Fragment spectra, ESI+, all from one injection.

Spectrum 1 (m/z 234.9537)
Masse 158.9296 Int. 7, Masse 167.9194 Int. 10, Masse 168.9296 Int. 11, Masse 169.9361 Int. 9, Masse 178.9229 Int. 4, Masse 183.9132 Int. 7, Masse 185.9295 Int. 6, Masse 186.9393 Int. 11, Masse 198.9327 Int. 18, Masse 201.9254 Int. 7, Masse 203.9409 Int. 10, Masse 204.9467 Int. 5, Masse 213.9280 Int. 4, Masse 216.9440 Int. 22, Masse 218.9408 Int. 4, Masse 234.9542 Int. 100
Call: Reads as inorganic or metal-containing ion. (p = 0.80). It comes off at 1 s.

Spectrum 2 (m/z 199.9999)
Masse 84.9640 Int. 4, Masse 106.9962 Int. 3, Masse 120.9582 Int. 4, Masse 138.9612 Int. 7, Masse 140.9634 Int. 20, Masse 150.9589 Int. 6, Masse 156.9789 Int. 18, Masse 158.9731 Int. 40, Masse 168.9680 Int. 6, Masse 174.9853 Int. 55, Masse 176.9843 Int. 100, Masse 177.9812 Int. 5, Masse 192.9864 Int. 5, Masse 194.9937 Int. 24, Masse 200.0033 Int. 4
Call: Reads as inorganic or metal-containing ion. (p = 0.80). It comes off at 3 s.

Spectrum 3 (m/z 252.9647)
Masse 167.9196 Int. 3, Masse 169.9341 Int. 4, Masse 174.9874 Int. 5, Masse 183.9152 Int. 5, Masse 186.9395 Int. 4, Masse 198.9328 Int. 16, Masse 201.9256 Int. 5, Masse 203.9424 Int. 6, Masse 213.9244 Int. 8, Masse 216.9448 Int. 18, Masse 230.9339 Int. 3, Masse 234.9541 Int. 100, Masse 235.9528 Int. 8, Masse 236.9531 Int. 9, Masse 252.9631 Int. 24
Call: Reads as inorganic or metal-containing ion. (p = 0.80). It comes off at 3 s.

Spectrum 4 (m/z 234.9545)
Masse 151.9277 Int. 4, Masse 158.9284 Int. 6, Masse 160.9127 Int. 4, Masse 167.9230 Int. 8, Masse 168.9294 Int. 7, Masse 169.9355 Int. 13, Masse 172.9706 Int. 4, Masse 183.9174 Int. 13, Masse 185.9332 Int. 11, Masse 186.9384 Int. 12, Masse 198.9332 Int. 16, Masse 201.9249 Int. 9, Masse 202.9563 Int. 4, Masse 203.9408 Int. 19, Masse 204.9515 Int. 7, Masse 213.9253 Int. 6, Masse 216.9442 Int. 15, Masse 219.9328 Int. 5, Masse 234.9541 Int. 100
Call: Reads as inorganic or metal-containing ion. (p = 0.80). It comes off at 4 s.

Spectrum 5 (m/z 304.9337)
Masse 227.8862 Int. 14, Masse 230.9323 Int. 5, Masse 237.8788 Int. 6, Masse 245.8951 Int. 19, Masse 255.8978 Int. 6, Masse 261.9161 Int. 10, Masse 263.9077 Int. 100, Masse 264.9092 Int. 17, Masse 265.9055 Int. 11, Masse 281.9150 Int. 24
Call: Reads as inorganic or metal-containing ion. (p = 0.80). It comes off at 7 s.

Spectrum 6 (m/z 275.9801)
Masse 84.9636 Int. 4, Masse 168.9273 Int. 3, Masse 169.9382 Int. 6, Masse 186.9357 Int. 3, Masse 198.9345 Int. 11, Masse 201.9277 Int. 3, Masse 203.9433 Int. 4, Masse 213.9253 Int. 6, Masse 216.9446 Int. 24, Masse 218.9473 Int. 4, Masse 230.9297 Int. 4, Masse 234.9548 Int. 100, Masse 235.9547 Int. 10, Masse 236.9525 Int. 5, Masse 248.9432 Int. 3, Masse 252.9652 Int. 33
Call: Reads as inorganic or metal-containing ion. (p = 0.80). It comes off at 8 s.

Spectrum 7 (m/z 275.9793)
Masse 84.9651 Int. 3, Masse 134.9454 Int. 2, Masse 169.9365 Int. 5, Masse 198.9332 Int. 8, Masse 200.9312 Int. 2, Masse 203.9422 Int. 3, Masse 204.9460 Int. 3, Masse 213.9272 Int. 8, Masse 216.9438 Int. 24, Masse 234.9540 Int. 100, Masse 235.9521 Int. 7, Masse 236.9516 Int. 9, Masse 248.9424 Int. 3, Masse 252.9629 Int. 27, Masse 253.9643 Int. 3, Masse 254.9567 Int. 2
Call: Reads as inorganic or metal-containing ion. (p = 0.80). It comes off at 11 s.

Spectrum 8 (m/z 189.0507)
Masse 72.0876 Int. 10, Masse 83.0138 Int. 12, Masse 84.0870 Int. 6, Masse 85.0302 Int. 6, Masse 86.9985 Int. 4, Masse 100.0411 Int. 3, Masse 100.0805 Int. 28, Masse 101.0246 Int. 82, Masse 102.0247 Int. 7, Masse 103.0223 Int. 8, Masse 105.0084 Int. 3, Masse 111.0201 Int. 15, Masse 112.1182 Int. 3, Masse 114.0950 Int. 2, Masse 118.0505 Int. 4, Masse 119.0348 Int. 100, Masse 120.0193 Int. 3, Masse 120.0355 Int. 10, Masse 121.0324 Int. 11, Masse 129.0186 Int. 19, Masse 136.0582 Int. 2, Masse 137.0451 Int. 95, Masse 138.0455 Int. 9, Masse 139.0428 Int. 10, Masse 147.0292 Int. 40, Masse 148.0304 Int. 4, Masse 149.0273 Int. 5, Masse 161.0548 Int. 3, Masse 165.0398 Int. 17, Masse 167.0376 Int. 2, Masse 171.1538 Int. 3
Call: Best ion formula, uncertain: C6H9N2O5+. This spectrum alone may not be enough to confirm it. (p = 0.60). It comes off at 19 s.
Assigned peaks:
- 83.0138: C4H3O2+ (C2H6N2O3 lost)
- 101.0246: C4H5O3+ (C2H4N2O2 lost)
- 111.0201: C4H3N2O2+ (C2H6O3 lost)
- 119.0348: C4H7O4+ (C2H2N2O lost)
- 129.0186: C5H5O4+ (CH4N2O lost)
- 147.0292: C5H7O5+ (CH2N2 lost)
Structure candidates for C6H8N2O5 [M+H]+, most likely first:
- O=C1NC(=O)C(CC(O)C(=O)O)N1 (in silico): 0.10
- something else: 0.90

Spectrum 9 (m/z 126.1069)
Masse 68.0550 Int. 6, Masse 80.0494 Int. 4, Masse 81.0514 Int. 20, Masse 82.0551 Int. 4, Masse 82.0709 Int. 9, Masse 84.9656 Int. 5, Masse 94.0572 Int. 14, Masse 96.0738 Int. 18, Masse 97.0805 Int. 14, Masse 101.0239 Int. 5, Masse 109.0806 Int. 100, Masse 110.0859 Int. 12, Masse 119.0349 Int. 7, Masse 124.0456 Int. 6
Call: Losses from the precursor: NH3 to 109.0806. It comes off at 20 s.

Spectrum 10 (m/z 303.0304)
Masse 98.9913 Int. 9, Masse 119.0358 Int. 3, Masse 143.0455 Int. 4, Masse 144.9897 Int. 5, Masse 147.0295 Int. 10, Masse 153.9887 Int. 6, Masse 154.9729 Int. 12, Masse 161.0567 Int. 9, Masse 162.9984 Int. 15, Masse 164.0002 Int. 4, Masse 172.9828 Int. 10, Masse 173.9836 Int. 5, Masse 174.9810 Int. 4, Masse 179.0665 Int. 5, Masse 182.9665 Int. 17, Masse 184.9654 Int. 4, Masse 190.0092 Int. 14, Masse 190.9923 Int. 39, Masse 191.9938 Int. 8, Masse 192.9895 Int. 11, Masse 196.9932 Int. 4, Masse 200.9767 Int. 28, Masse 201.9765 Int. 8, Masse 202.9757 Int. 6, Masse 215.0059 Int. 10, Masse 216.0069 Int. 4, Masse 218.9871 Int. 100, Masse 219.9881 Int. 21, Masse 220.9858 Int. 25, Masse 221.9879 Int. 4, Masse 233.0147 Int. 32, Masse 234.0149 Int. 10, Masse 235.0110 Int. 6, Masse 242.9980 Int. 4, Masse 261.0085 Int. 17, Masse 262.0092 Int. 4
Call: Reads as inorganic or metal-containing ion. (p = 0.80). It comes off at 23 s.

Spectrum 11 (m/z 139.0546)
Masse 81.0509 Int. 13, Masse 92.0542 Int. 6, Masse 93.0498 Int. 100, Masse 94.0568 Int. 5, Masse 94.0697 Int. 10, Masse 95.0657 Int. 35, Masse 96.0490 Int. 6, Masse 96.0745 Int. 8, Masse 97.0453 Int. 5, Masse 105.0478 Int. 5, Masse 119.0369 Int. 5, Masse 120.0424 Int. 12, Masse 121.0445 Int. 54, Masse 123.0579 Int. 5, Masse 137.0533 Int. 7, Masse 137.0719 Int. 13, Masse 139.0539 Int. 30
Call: Losses from the precursor: H2O to 121.0445, CO2 to 95.0657, CH2O2 to 93.0498. It comes off at 24 s.

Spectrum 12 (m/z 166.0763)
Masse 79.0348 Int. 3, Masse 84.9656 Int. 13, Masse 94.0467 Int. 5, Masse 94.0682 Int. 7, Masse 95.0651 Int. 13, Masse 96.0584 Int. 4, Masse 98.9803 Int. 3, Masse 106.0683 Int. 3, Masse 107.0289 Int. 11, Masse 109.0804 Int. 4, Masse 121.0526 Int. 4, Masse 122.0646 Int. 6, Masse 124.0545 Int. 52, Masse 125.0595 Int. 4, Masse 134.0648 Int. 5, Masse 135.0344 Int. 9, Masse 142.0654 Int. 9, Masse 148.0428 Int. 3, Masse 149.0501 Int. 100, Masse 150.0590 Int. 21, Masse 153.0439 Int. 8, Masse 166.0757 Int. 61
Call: Reads as calcium adduct ion (CaC4H16NO3+). (p = 0.53). It comes off at 26 s.

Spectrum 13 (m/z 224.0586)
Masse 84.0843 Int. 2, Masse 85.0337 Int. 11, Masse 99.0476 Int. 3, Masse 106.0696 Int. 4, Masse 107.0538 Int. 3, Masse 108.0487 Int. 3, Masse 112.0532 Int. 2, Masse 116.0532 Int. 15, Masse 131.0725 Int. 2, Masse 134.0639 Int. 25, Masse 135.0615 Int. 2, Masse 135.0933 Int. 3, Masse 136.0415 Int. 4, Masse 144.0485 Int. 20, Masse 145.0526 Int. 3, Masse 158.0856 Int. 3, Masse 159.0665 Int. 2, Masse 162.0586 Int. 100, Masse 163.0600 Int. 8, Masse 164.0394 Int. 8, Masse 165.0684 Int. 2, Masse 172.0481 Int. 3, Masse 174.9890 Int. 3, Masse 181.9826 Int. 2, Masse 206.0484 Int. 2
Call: Best ion formula, uncertain: C7H14NO5S+. This ion alone may not settle the call. (p = 0.59). It comes off at 39 s.
Assigned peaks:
- 116.0532: C5H10NS+ (C2H4O5 lost)
- 134.0639: C5H12NOS+ (C2H2O4 lost)
- 144.0485: C6H10NOS+ (CH4O4 lost)
- 162.0586: C6H12NO2S+ (CH2O3 lost)
- 164.0394: C5H10NO3S+ (C2H4O2 lost)

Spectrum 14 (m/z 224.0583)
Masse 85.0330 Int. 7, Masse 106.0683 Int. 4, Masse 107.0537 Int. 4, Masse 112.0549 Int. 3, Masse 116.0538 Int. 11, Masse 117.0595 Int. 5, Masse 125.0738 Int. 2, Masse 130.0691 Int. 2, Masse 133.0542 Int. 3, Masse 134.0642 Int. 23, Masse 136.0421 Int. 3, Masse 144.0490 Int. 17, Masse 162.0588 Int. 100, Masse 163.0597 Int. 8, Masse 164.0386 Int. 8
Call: Best ion formula, uncertain: C7H14NO5S+. This ion alone may not settle the call. (p = 0.58). It comes off at 41 s.
Assigned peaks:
- 106.0683: C4H12NS+ (C3H2O5 lost)
- 107.0537: C4H11OS+ (C3H3NO4 lost)
- 116.0538: C5H10NS+ (C2H4O5 lost)
- 134.0642: C5H12NOS+ (C2H2O4 lost)
- 144.0490: C6H10NOS+ (CH4O4 lost)
- 162.0588: C6H12NO2S+ (CH2O3 lost)
- 164.0386: C5H10NO3S+ (C2H4O2 lost)

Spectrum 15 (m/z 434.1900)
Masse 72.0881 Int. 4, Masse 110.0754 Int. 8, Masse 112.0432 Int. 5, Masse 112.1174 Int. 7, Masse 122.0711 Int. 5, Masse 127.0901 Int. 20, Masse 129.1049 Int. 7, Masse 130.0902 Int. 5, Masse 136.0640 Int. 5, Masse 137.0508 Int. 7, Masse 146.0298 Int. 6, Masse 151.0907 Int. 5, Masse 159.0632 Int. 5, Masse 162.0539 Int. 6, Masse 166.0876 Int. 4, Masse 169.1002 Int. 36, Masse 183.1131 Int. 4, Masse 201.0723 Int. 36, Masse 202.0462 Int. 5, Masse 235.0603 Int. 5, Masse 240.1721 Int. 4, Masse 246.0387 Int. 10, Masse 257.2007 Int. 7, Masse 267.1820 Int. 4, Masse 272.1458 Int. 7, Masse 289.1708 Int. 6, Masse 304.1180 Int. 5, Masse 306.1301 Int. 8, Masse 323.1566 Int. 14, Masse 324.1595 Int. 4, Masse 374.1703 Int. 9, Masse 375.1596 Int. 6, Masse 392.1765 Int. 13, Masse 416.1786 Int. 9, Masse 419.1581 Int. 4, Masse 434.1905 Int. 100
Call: Likely formula C17H31N5O4S2 ([M+H]+, ion C17H32N5O4S2+). This scan alone may not settle the call. (p = 0.78). It comes off at 51 s.
Assigned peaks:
- 122.0711: C6H8N3+
- 136.0640: C7H8N2O+•
- 151.0907: C5H15N2OS+
- 166.0876: C9H12NO2+
- 183.1131: C9H15N2O2+
- 202.0462: C12H10OS+•
- 240.1721: C12H22N3O2+ (C5H10N2O2S2 lost)
- 246.0387: C8H12N3O2S2+ (C9H20N2O2 lost)
- 267.1820: C13H23N4O2+ (C4H9NO2S2 lost)
- 289.1708: C12H25N4O2S+ (C5H7NO2S lost)
- 306.1301: C15H20N3O2S+ (C2H12N2O2S lost)
- 323.1566: C15H23N4O2S+ (C2H9NO2S lost)
- 374.1703: C15H28N5O2S2+ (C2H4O2 lost)
- 416.1786: C17H30N5O3S2+ (H2O lost)
- 434.1905: C17H32N5O4S2+ (precursor)

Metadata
Organism or sample type: Mus musculus
Instrument: impact
Preparation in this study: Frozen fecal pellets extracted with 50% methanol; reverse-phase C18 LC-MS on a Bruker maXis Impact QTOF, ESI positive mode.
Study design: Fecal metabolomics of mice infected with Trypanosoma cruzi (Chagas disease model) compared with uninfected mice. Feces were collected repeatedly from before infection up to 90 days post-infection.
Latitude and longitude as deposited: 32.84 N, 117.26 W
Infection phase: post
Health: Chagas disease (infected)
Method: LC-MS C18 positive ESI, maXis Impact
Treatment: Trypanosoma cruzi infection (CL+Luc)
Extract: 50% methanol
Material: feces
Time: day 64 post-infection
